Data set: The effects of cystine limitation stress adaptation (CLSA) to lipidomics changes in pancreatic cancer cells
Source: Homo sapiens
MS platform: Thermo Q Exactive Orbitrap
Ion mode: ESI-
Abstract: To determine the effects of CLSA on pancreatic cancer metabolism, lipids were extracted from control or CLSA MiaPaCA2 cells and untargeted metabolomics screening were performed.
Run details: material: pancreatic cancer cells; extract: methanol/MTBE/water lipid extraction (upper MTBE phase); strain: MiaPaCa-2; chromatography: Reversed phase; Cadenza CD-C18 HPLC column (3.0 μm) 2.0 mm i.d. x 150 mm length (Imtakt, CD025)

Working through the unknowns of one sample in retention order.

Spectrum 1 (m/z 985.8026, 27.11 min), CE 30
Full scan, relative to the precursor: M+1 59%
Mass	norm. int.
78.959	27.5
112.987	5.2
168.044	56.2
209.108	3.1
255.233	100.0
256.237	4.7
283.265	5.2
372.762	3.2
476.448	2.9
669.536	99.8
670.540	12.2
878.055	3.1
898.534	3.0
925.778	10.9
Likely formula C55H109N2O7P ([M+HCOO]-, ion C56H110N2O9P-). Likely class: Sphingolipids.
Peak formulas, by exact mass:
- m/z 78.959 O3P-
- m/z 168.044 C4H11NO4P-
- m/z 255.233 C16H31O2-
- m/z 283.265 C18H35O2-
- m/z 669.536 C38H74N2O5P-
- m/z 925.778 C54H106N2O7P- (C2H4O2 lost)
Possible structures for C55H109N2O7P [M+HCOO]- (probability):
- CCCCCCCCCCCC=CC(OC(=O)CCCCCCCCCCCCCCC)C(COP(=O)([O-])OCC[N+](C)(C)C)NC(=O)CCCCCCCCCCCCCCCCC 9%
- CCCCCCCCCCCCCC=CC(OC(=O)CCCCCCCCCCCCCCC)C(COP(=O)([O-])OCC[N+](C)(C)C)NC(=O)CCCCCCCCCCCCCCC 9%
- none of these 82%

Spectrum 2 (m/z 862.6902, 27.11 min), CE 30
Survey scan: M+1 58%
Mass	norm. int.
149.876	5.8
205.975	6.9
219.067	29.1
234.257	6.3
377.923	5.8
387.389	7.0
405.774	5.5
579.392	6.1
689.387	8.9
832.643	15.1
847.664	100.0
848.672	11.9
Likely the lipid PC O-38:0 (C46H94NO7P, [M+CH3COO]-).
Peak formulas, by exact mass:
- m/z 219.067 C12H11O4-
- m/z 832.643 C46H91NO9P- (C2H6 lost)
- m/z 848.672 C47H95NO9P- (CH2 lost)

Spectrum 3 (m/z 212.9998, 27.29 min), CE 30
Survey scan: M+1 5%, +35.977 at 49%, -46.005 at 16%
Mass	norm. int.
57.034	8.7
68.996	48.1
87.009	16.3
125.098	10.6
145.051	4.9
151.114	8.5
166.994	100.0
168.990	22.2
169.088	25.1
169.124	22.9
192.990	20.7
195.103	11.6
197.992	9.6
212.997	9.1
Tentative composition C4H3F6O3-.
Peak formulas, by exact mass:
- m/z 68.996 CF3-
- m/z 166.994 C3HF6O- (CH2O2 lost)
- m/z 212.997 C4H3F6O3- (precursor)
